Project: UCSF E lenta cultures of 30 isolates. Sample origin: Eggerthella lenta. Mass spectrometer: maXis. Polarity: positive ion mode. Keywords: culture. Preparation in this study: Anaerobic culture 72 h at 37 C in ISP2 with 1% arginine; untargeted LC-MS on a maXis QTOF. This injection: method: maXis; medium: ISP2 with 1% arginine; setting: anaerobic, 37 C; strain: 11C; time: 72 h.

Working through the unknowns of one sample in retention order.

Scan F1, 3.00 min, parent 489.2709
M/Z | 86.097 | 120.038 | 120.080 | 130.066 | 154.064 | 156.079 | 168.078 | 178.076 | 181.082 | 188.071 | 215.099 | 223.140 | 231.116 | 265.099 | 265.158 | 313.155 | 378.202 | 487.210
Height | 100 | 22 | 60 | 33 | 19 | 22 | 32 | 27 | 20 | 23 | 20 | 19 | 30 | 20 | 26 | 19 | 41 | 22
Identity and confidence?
Ion formula probably C25H37N4O6+. This scan alone may not settle the call.
Peak assignments: 378.202 = C19H28N3O5+; 313.155 = C18H21N2O3+; 265.099 = C16H13N2O2+; 231.116 = C18H15+; 223.140 = C7H19N4O4+; 215.099 = C4H15N4O6+; 188.071 = C11H10NO2+; 181.082 = C5H13N2O5+; 168.078 = C9H12O3+•; 154.064 = C8H10O3+•; 130.066 = C9H8N+; 120.080 = C8H10N+; 86.097 = C5H12N+

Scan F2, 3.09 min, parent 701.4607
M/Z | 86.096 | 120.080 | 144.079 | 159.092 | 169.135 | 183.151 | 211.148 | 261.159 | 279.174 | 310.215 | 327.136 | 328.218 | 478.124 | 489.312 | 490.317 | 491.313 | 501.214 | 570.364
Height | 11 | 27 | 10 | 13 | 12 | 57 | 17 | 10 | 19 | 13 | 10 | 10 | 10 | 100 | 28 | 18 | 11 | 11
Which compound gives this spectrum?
Fragments with one fitting formula: 169.135 C9H17N2O+, 120.080 C8H10N+, 86.096 C5H12N+. No formula scored well. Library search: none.

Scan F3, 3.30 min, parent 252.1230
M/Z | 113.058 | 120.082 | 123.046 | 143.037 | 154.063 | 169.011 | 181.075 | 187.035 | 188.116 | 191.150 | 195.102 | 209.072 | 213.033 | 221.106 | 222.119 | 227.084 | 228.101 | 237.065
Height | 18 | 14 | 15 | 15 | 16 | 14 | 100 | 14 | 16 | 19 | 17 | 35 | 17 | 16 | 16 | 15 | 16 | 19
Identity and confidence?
Neutral losses: C5H8O4 to 120.082. Fragments with one fitting formula: 120.082 C8H10N+. No formula scored well. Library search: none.

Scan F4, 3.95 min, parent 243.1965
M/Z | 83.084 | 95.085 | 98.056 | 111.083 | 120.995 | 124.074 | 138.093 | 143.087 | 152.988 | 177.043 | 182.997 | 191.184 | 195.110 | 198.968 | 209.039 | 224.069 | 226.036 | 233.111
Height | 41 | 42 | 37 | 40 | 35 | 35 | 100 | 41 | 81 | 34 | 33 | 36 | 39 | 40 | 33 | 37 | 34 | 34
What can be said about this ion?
Fragments with one fitting formula: 95.085 C7H11+. No formula scored well. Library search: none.

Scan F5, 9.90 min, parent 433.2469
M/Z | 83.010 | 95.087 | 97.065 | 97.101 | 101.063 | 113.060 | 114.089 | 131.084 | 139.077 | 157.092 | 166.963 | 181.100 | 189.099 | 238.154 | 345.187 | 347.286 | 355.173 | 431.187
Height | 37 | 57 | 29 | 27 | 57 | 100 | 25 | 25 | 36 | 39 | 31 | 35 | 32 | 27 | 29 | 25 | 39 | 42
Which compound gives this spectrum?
Fragments with one fitting formula: 113.060 C6H9O2+, 97.101 C7H13+, 97.065 C6H9O+. No formula scored well. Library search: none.
